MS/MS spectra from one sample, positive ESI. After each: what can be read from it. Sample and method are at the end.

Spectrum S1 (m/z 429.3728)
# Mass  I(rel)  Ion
149.0960  11  C10H13O+
163.1119  10  C11H15O+
164.0830  13  C10H12O2+•
165.0909  100  C10H13O2+
166.0945  10
177.0909  15  C11H13O2+
191.1068  12  C12H15O2+
205.1231  17  C13H17O2+
219.1379  9  C14H19O2+
429.3723  13  C29H49O2+ (precursor)
Interpretation: Likely formula C29H48O2 ([M+H]+, ion C29H49O2+). Retention 10.0 min.
Chance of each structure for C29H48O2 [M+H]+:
  C=C(C)CCCC(C)CCCC(C)CCCC1(C)CCc2c(C)c(O)c(C)c(C)c2O1 (0.30)
  C=C(C)C(CCC(C)CCCC(C)C)CCC1(C)CCc2c(C)c(O)c(C)c(C)c2O1 (0.03)
  not listed (0.67)

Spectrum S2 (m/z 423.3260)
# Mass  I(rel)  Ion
81.0702  10  C6H9+
95.0853  8  C7H11+
109.1015  6  C8H13+
121.1011  6  C9H13+
137.0965  6  C9H13O+
164.0837  16  C10H12O2+•
165.0910  100  C10H13O2+
166.0959  12
203.1067  10  C13H15O2+
205.1221  19  C13H17O2+
Interpretation: Ion formula probably C29H43O2+. Likely class: Prenol lipids. Retention 10.1 min.
Chance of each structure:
  Vatiquinone, CC(C)=CCCC(C)=CCCC(C)=CCCC(C)(O)CCC1=C(C)C(=O)C(C)=C(C)C1=O as [M+H-H2O]+ (0.07)
  CC(C=CC1C(C)CCCC1(C)C)=CC=CC1(C)CCc2c(C)c(O)c(C)c(C)c2O1 as [M+H]+ (0.06)
  CC(C)=CCCC(C)=CCCC(C)=CC=CC1(C)CCc2c(C)c(O)c(C)c(C)c2O1 as [M+H]+ (in silico) (0.04)
  not listed (0.83)

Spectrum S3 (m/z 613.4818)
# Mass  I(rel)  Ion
109.1013  12  C8H13+
133.1011  11  C10H13+
135.1163  13  C10H15+
147.1161  12  C11H15+
261.2211  21  C18H29O+
335.2571  36
336.2652  12  C21H36O3+•
337.2755  13
595.4716  14  C39H63O4+
613.4839  100  C39H65O5+ (precursor)
Interpretation: Ion formula C39H65O5+; adduct and structure open. Retention 10.1 min.

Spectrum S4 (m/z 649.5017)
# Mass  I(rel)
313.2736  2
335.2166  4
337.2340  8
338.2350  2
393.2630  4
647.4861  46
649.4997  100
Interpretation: Ion formula probably C37H70NaO7+. Retention 10.3 min.

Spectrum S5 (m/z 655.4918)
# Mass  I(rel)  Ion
119.0851  1  C9H11+
301.2142  1  C18H30NaO2+
319.2281  2  C20H31O3+
335.2538  1
337.2717  2  C19H38NaO3+
339.2821  1
375.2510  1  C21H36NaO4+
615.4941  2
653.4774  1
655.4905  100  C39H68NaO6+ (precursor)
Interpretation: Ion formula probably C39H68NaO6+. Retention 10.4 min.

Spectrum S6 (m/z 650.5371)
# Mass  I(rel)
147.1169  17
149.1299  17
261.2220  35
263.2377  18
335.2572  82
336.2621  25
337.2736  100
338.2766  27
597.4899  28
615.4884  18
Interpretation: Likely formula C39H68O6 ([M+NH4]+, ion C39H72NO6+). Retention 10.4 min.

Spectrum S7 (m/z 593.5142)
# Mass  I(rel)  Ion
95.0862  6  C7H11+
109.1007  6  C8H13+
239.2372  6  C16H31O+
263.2375  12  C18H31O+
313.2740  100  C19H37O3+
314.2767  20
337.2740  73  C21H37O3+
338.2781  16
575.5029  23  C37H67O4+
576.5058  9
Interpretation: Ion formula probably C37H69O5+. Retention 10.6 min.

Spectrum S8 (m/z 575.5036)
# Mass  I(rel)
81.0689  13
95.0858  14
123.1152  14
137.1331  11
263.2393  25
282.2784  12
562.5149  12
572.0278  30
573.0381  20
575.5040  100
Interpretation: Ion formula probably C37H67O4+. A better scan would help confirm this. Retention 10.6 min.

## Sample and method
Source given for the study: food metagenome
Mass spectrometer: maXis
Study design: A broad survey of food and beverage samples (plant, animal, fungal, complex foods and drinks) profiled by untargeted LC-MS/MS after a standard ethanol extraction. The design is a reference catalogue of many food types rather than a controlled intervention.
Material: Grain_mixture_only_brewing
Food category: food_source_plant
Method: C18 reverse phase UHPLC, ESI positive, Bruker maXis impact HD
Extract: ethanol-water (19:1)
Setting: solid material, frozen
Data set: GFOP - Food - Beverage - Data set 1
